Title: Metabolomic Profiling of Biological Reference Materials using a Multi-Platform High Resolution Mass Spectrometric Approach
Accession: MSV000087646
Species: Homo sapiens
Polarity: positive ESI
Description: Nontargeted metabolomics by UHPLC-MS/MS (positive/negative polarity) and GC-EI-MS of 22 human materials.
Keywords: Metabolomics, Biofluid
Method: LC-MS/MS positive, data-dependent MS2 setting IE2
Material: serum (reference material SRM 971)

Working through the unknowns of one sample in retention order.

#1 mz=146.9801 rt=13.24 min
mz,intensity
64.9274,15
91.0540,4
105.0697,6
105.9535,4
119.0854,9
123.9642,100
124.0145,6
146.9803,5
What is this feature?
Unassigned.

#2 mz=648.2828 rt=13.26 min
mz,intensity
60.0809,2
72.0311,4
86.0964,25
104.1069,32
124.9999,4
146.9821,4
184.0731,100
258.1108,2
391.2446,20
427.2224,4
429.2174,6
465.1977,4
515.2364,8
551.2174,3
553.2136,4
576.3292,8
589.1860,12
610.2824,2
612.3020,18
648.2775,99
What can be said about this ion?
Small ions: 104.1069 C5H14NO+, 86.0964 C5H12N+. Possible markers: 104.1069 (choline).

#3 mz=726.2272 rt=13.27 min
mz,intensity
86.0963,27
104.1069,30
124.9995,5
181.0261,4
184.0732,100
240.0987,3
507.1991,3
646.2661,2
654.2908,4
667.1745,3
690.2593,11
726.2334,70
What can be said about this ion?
Small ions: 104.1069 C5H14NO+, 86.0963 C5H12N+. Possible markers: 104.1069 (choline).

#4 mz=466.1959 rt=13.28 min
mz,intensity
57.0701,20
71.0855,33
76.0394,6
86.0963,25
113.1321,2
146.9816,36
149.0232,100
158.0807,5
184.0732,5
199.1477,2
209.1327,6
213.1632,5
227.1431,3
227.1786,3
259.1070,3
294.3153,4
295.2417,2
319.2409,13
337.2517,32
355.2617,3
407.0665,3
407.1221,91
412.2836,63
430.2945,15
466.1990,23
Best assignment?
C25H28N3O6+; most likely C25H27N3O6 as [M+H]+. No structure assigned. Likely class: Tetrapyrroles and derivatives. This scan alone may not settle the call. Confidence 0.83.
Candidates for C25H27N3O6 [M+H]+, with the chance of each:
- Uroerythrin, C=CC1=C(C)C(=O)N=C1C=c1[nH]c(=Cc2[nH]c(O)c(C)c2CCC(=O)O)c(CCC(=O)O)c1C, p=0.20
- C=CC1=C(C)C(=Cc2[nH]c(C=C3NC(=O)C(C)=C3CCC(=O)O)c(CCC(=O)O)c2C)NC1=O, p=0.19
- none of these, p=0.61
Peaks:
- m/z 57.0701 C4H9+
- m/z 71.0855 C5H11+
- m/z 76.0394 C2H6NO2+
- m/z 86.0963 C5H12N+
- m/z 149.0232 C8H5O3+
- m/z 158.0807 C7H12NO3+
- m/z 209.1327 C16H17+
- m/z 213.1632 C16H21+
- m/z 407.1221 C22H19N2O6+
- m/z 466.1990 precursor

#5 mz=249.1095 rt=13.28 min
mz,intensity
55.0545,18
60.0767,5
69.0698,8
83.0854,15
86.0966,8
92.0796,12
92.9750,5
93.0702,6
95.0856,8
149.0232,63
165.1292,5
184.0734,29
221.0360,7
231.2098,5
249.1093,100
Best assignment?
Small ions: 95.0856 C7H11+, 93.0702 C7H9+, 86.0966 C5H12N+, 83.0854 C6H11+, 69.0698 C5H9+, 55.0545 C4H7+.

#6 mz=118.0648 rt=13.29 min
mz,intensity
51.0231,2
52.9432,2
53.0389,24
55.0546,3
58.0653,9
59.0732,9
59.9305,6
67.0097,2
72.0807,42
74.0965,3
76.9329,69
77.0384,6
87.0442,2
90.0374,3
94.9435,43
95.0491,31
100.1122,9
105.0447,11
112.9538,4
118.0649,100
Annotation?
The ion is C8H8N+.

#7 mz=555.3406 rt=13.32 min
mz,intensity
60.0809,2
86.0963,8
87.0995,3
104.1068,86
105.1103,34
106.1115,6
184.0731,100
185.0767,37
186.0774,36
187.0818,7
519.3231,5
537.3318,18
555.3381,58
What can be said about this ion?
Neutral losses: H2O to 537.3318. Small ions: 104.1068 C5H14NO+, 86.0963 C5H12N+. Possible markers: 104.1068 (choline).

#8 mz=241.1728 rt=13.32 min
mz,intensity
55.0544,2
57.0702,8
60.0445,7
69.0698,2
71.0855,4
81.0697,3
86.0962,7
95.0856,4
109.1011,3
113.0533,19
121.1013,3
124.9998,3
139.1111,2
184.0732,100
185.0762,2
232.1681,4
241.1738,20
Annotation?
Small ions: 86.0962 C5H12N+, 57.0702 C4H9+.

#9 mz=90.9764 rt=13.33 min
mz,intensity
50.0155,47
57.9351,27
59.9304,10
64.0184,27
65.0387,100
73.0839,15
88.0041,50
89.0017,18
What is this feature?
Unknown.

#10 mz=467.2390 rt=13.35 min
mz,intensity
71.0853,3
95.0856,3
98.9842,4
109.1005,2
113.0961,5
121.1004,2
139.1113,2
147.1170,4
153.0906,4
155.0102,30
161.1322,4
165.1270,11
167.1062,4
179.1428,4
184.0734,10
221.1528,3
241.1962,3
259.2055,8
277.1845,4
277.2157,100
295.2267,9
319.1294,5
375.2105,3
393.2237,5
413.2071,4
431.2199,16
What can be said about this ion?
Candidate ion formulas, none certain: C21H40O9P+ (86% of fragment height). Top candidate: [M+H]+ of C21H39O9P. Under C21H40O9P+: main product ions: 431.2199 C21H36O7P+, 319.1294 C14H24O6P+, 295.2267 C18H31O3+, 277.2157 C18H29O2+, 259.2055 C18H27O+, 165.1270 C11H17O+, 161.1322 C12H17+, 155.0102 C3H8O5P+, 153.0906 C9H13O2+, 113.0961 C7H13O+, 98.9842 H4O4P+.

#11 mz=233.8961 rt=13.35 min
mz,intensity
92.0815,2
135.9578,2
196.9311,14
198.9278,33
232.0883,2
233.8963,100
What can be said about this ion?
Likely inorganic or metal-containing ion. Confidence 0.80.

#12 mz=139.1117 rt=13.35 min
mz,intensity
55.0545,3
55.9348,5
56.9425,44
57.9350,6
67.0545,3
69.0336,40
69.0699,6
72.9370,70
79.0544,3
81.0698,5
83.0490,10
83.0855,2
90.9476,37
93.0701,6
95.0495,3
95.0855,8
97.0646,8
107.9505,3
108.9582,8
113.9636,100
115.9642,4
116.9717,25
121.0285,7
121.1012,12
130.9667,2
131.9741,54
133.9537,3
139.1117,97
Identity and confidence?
Tentative composition C9H15O+. Some main peaks are unassigned, so the spectrum may be mixed.

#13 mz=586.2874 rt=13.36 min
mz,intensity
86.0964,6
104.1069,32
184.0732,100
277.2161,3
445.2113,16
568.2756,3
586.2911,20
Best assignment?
Small ions: 104.1069 C5H14NO+, 86.0964 C5H12N+. Possible markers: 104.1069 (choline). Candidate ion formulas, none certain: C32H41N3NaO6+ (89% of fragment height).

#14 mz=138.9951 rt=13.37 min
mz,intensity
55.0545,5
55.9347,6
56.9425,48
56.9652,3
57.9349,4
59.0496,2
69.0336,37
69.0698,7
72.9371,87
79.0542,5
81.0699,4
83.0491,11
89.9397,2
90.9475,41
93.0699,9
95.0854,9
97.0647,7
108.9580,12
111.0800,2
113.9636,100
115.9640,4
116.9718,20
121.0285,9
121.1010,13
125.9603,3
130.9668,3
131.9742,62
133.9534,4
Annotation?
Likely inorganic or metal-containing ion. Confidence 0.80.

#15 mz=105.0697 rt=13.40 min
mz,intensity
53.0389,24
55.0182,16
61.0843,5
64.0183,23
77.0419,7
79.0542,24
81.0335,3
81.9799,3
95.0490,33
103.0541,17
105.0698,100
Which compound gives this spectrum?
The ion is C8H9+.
